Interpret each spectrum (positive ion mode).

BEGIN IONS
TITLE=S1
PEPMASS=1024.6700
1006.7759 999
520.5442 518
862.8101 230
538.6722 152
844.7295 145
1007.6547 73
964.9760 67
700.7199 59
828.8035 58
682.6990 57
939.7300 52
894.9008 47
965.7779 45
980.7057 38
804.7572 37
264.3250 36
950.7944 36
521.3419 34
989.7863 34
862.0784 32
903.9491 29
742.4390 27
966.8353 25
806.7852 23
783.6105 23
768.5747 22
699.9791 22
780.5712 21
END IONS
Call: Tentative composition C52H98NO18+. This scan alone may not settle the call. Some main peaks are unassigned, so the spectrum may be mixed. Eluted at 1071 s.

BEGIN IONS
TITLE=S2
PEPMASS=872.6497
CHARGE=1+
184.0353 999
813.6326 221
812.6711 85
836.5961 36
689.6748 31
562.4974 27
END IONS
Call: Tentative composition C52H91NO7P+. Eluted at 1297 s.

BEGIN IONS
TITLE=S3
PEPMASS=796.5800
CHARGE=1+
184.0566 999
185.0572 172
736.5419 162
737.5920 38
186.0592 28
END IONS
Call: Tentative composition C45H83NO8P+. This scan alone may not settle the call. Eluted at 1085 s.

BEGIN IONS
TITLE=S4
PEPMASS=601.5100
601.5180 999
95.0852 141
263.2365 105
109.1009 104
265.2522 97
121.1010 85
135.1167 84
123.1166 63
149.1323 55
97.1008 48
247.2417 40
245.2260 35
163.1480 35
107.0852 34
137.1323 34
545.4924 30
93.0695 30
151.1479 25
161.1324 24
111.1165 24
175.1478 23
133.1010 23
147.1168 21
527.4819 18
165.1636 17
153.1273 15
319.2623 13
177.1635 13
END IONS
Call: By mass alone: 165.1636 C12H21+, 163.1480 C12H19+, 161.1324 C12H17+, 153.1273 C10H17O+, 151.1479 C11H19+, 149.1323 C11H17+, 147.1168 C11H15+, 137.1323 C10H17+, 135.1167 C10H15+, 133.1010 C10H13+, 123.1166 C9H15+, 121.1010 C9H13+, 111.1165 C8H15+, 109.1009 C8H13+, 107.0852 C8H11+, 97.1008 C7H13+, 95.0852 C7H11+, 93.0695 C7H9+. Eluted at 1700 s.

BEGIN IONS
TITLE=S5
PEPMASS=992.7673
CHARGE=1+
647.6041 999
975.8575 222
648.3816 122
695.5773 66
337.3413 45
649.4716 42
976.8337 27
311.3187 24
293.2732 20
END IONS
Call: Tentative composition C65H102NO6+. Eluted at 1568 s.

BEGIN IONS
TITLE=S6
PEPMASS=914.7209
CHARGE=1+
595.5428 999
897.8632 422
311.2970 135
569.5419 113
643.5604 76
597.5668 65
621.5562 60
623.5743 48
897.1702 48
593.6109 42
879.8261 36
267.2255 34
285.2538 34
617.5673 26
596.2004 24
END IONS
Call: Tentative composition C59H96NO6+. Eluted at 1538 s.
Peak assignments: m/z 623.5743 C43H75O2+; m/z 595.5428 C41H71O2+

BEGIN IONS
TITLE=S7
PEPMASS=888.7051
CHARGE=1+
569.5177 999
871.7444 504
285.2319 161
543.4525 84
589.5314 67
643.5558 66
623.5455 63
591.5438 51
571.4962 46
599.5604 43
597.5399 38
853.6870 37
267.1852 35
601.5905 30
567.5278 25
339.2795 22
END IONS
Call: Tentative composition C57H94NO6+. Eluted at 1539 s.

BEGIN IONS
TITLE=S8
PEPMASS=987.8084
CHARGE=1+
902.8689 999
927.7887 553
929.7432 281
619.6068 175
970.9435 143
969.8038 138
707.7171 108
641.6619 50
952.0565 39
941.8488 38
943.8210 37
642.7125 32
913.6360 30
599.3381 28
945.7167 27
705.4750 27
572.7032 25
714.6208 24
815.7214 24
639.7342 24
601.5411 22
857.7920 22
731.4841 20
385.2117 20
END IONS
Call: Tentative composition C63H107N2O6+. Another ion of the same compound would help confirm this. Eluted at 1625 s.

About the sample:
Species: Homo sapiens
MS platform: LTQ Velos ETD
Study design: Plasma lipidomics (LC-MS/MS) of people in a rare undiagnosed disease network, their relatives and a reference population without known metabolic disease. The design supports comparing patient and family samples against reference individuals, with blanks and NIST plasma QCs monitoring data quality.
Method: LC-MS/MS lipidomics positive mode
Material: blood plasma
Clinical group: reference population, no known metabolic disease
Dataset: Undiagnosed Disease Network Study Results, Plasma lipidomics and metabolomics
